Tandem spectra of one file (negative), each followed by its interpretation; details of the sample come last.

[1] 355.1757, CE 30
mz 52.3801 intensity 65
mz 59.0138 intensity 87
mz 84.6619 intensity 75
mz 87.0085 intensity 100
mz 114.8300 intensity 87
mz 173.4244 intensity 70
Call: Best ion formula, uncertain: C18H27O7-. The spectrum may be mixed. Eluted at 15.4 min.

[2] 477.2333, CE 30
mz 57.0345 intensity 26 "C3H5O-"
mz 59.0137 intensity 100 "C2H3O2-"
mz 66.0977 intensity 18
mz 97.0657 intensity 36 "C6H9O-"
mz 99.0454 intensity 22 "C5H7O2-"
mz 113.0601 intensity 27 "C6H9O2-"
mz 395.3902 intensity 74
Call: Best ion formula, uncertain: C22H37O11-. This scan alone may not settle the call. Estimated probability 0.83. The spectrum may be mixed. Eluted at 15.4 min.

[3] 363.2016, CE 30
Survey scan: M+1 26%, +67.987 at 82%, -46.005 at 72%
mz 52.5109 intensity 25
mz 57.0345 intensity 31 "C3H5O-"
mz 59.0139 intensity 100 "C2H3O2-"
mz 68.5264 intensity 25
mz 93.3195 intensity 25
mz 101.4574 intensity 28
mz 107.6316 intensity 25
mz 113.0612 intensity 62 "C6H9O2-"
mz 133.4928 intensity 24
Call: Composition C17H31O8-; not identified further. Estimated probability 0.94. Eluted at 15.4 min.

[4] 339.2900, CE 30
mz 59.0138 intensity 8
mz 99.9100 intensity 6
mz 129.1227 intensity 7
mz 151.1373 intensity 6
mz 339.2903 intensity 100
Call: Best ion formula, uncertain: C21H39O3-. The spectrum may be mixed. Eluted at 15.4 min.

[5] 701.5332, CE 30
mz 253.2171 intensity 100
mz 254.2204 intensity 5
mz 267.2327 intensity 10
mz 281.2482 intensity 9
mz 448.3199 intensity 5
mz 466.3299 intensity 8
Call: Tentatively the lipid PE O-34:2 (C39H76NO7P, [M-H]-). What was isolated is the M+1 isotope of that ion. Estimated probability 0.68. Eluted at 15.4 min.

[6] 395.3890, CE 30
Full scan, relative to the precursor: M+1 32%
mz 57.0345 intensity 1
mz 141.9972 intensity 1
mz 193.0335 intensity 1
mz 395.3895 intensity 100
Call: Best ion formula, uncertain: C26H51O2-. Eluted at 15.4 min.

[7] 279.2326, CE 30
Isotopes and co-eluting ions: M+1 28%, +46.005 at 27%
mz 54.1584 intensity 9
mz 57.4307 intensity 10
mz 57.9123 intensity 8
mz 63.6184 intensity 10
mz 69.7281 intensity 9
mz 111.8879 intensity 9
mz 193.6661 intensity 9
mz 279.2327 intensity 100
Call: Composition C18H31O2-; not identified further. Possibly formed in the source. Eluted at 15.4 min.

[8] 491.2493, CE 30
mz 59.0138 intensity 100 "C2H3O2-"
mz 99.0456 intensity 43 "C5H7O2-"
mz 154.9550 intensity 41
mz 319.2350 intensity 47
mz 419.4479 intensity 51
Call: Best ion formula, uncertain: C23H39O11-. Another ion of the same compound would help confirm this. Estimated probability 0.86. The spectrum may be mixed. Eluted at 15.4 min.

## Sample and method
Sample origin: Caenorhabditis elegans
Mass spectrometer: Thermo Orbitrap ID-X Tribrid
Preparation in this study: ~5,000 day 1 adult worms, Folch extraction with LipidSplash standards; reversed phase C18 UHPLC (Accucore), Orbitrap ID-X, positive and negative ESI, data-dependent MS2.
Medium: NGM plates with OP50, 51 mM NaCl
Method: negative mode lipidomics, C18
Genotype: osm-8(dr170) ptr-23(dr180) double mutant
Time: day 1 adult
Material: whole worms (day 1 adults)
Project: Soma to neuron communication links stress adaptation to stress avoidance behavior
